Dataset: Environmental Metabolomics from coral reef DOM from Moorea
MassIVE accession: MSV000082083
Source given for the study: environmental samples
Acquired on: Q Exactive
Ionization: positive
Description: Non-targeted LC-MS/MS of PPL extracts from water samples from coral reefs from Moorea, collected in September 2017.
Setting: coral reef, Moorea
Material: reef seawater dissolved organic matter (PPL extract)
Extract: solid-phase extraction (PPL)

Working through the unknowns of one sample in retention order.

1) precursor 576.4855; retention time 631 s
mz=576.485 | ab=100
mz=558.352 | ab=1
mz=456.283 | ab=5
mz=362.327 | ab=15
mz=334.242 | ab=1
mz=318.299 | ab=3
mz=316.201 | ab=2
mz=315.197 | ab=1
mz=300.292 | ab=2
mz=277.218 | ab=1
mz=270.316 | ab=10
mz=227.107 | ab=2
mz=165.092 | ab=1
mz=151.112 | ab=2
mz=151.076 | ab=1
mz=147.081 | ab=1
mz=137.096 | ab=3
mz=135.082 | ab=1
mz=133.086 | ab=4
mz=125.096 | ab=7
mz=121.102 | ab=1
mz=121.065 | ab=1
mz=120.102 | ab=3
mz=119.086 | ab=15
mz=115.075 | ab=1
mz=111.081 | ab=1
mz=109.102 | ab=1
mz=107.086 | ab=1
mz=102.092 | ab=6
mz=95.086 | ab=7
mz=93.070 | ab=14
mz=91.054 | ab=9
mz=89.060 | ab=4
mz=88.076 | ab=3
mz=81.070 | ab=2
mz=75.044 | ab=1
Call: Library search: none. Formula: undetermined. Small ions: 133.086 C6H13O3+, 125.096 C8H13O+, 119.086 C9H11+, 102.092 C5H12NO+, 95.086 C7H11+, 93.070 C7H9+, 91.054 C7H7+, 89.060 C4H9O2+. Possible markers: 133.086 (polyethylene glycol unit), 91.054 (benzyl or tropylium), 89.060 (polyethylene glycol unit).

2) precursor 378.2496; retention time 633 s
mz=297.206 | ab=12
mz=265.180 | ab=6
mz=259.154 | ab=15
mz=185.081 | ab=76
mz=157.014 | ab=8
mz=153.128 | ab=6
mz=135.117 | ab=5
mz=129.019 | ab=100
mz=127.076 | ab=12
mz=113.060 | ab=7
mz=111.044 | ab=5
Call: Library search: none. Formula: undetermined. Small ions: 157.014 C6H5O5+, 153.128 C10H17O+, 129.019 C5H5O4+, 127.076 C7H11O2+, 113.060 C6H9O2+, 111.044 C6H7O2+.

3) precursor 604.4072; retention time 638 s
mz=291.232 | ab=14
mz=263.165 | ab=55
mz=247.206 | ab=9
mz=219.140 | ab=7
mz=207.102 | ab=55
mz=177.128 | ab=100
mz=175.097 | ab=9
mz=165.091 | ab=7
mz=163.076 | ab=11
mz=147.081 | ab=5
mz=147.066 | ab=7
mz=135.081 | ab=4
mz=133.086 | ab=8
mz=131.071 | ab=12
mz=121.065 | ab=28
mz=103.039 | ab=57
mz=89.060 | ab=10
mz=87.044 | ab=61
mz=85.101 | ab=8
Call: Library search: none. Formula: undetermined. Small ions: 165.091 C10H13O2+, 133.086 C6H13O3+, 131.071 C6H11O3+, 121.065 C8H9O+, 103.039 C4H7O3+, 89.060 C4H9O2+, 87.044 C4H7O2+, 85.101 C6H13+.

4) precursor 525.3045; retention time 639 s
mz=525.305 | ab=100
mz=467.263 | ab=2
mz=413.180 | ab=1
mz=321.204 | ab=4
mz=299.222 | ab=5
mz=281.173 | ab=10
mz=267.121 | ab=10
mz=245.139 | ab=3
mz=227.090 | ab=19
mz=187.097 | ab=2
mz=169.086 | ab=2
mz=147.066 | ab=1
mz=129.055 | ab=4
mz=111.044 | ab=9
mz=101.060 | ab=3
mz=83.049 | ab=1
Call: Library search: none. Formula: undetermined. Small ions: 169.086 C9H13O3+, 147.066 C6H11O4+, 129.055 C6H9O3+, 111.044 C6H7O2+, 101.060 C5H9O2+, 83.049 C5H7O+.

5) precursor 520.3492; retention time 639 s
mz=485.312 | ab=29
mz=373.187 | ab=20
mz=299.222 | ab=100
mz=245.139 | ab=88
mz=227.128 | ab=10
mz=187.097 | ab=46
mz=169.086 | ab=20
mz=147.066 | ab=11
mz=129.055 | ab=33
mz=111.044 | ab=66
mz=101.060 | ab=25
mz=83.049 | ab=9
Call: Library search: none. Formula: undetermined. Small ions: 169.086 C9H13O3+, 147.066 C6H11O4+, 129.055 C6H9O3+, 111.044 C6H7O2+, 101.060 C5H9O2+, 83.049 C5H7O+.

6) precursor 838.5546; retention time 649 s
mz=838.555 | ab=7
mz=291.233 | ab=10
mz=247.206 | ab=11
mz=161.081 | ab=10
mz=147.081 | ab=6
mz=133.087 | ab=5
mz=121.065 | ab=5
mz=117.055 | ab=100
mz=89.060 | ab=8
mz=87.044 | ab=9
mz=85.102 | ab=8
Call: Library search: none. Formula: undetermined. Small ions: 161.081 C7H13O4+, 121.065 C8H9O+, 117.055 C5H9O3+, 89.060 C4H9O2+, 87.044 C4H7O2+, 85.102 C6H13+.

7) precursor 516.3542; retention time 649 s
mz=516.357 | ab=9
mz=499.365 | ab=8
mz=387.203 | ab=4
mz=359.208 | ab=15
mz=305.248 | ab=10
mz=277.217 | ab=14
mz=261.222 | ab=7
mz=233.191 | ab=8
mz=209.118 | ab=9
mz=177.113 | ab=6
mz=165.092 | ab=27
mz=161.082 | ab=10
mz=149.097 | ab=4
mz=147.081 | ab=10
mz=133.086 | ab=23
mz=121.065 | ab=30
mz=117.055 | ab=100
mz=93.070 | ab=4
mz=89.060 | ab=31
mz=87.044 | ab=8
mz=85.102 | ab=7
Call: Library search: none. Formula: undetermined. Small ions: 165.092 C10H13O2+, 161.082 C7H13O4+, 133.086 C6H13O3+, 121.065 C8H9O+, 117.055 C5H9O3+, 89.060 C4H9O2+, 87.044 C4H7O2+, 85.102 C6H13+. Possible markers: 133.086 (polyethylene glycol unit), 89.060 (polyethylene glycol unit).

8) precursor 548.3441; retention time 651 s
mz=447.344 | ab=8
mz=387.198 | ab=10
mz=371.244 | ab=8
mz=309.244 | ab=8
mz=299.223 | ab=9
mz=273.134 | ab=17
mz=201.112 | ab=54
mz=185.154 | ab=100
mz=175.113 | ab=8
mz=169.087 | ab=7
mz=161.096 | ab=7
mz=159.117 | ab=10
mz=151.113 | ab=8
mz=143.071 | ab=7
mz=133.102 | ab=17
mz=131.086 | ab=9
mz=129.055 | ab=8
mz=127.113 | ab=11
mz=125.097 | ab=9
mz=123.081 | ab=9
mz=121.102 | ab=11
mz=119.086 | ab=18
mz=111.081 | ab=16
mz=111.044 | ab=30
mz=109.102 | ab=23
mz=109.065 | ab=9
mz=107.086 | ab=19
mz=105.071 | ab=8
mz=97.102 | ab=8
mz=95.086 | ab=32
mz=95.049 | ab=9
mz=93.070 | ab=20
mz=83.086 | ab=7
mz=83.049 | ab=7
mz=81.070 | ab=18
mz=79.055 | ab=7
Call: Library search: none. Formula: undetermined. Small ions: 133.102 C10H13+, 119.086 C9H11+, 111.044 C6H7O2+, 109.102 C8H13+, 107.086 C8H11+, 95.086 C7H11+, 93.070 C7H9+, 81.070 C6H9+.

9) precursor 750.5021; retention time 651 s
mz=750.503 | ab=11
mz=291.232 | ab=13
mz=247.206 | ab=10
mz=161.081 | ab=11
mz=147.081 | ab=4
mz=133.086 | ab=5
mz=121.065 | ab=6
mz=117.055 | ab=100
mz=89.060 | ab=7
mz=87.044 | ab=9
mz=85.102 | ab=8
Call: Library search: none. Formula: undetermined. Small ions: 161.081 C7H13O4+, 121.065 C8H9O+, 117.055 C5H9O3+, 89.060 C4H9O2+, 87.044 C4H7O2+, 85.102 C6H13+.

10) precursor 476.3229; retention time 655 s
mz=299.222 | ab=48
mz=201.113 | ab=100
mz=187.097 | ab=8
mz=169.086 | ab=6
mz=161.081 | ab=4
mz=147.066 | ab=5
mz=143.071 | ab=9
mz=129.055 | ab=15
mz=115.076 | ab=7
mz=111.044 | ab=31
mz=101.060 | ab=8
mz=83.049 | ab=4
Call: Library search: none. Formula: undetermined. Small ions: 143.071 C7H11O3+, 129.055 C6H9O3+, 115.076 C6H11O2+, 111.044 C6H7O2+, 101.060 C5H9O2+.

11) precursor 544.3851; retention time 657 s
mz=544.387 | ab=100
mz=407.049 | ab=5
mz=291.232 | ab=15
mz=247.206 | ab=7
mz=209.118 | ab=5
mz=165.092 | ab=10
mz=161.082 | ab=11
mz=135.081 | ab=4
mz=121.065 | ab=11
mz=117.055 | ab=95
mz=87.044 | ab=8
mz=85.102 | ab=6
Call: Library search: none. Formula: undetermined. Small ions: 165.092 C10H13O2+, 161.082 C7H13O4+, 121.065 C8H9O+, 117.055 C5H9O3+, 87.044 C4H7O2+, 85.102 C6H13+.

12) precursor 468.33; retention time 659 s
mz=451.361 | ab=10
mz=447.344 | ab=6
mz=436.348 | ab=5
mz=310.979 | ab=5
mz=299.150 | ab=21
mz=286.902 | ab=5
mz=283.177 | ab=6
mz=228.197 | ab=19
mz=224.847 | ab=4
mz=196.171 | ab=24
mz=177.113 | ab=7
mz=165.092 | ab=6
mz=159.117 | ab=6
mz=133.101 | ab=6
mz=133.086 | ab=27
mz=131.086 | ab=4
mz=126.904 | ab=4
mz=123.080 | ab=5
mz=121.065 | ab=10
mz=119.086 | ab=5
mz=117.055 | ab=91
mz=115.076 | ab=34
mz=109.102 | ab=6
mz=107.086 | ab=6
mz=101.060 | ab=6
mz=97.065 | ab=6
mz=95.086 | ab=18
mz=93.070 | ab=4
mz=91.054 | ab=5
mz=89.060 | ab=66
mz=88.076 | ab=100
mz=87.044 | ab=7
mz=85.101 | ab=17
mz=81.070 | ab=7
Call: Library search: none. Formula: undetermined. Small ions: 133.086 C6H13O3+, 121.065 C8H9O+, 117.055 C5H9O3+, 115.076 C6H11O2+, 95.086 C7H11+, 89.060 C4H9O2+, 88.076 C4H10NO+, 85.101 C6H13+. Possible markers: 133.086 (polyethylene glycol unit), 89.060 (polyethylene glycol unit).

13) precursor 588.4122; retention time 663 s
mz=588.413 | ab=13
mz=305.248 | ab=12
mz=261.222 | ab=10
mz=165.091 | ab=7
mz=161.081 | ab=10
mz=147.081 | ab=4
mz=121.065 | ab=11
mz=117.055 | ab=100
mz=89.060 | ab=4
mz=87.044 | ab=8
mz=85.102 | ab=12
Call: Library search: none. Formula: undetermined. Small ions: 161.081 C7H13O4+, 121.065 C8H9O+, 117.055 C5H9O3+, 87.044 C4H7O2+, 85.102 C6H13+.

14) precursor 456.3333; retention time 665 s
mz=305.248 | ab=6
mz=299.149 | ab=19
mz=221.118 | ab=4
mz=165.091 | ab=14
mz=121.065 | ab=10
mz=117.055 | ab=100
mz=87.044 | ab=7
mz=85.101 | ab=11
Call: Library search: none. Formula: undetermined. Small ions: 165.091 C10H13O2+, 121.065 C8H9O+, 117.055 C5H9O3+, 87.044 C4H7O2+, 85.101 C6H13+.

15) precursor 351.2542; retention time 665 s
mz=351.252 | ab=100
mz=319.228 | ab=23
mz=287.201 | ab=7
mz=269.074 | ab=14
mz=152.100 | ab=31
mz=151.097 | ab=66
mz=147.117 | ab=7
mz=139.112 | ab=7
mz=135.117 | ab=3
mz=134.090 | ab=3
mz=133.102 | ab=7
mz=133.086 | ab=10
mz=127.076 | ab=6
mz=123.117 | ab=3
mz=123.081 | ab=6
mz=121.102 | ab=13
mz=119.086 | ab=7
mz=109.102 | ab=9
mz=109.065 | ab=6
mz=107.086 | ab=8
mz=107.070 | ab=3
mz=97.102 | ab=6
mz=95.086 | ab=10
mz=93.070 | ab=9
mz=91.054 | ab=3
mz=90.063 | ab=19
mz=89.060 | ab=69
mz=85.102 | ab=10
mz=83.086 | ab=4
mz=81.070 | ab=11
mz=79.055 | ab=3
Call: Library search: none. Formula: undetermined. Small ions: 151.097 C6H15O4+, 133.086 C6H13O3+, 121.102 C9H13+, 109.102 C8H13+, 95.086 C7H11+, 89.060 C4H9O2+, 85.102 C6H13+, 81.070 C6H9+. Possible markers: 89.060 (polyethylene glycol unit).

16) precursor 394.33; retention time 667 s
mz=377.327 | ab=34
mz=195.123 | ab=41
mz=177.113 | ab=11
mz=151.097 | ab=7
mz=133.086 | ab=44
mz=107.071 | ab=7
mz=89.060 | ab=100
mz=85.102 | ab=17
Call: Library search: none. Formula: undetermined. Small ions: 151.097 C6H15O4+, 133.086 C6H13O3+, 107.071 C4H11O3+, 89.060 C4H9O2+, 85.102 C6H13+. Possible markers: 133.086 (polyethylene glycol unit), 89.060 (polyethylene glycol unit).
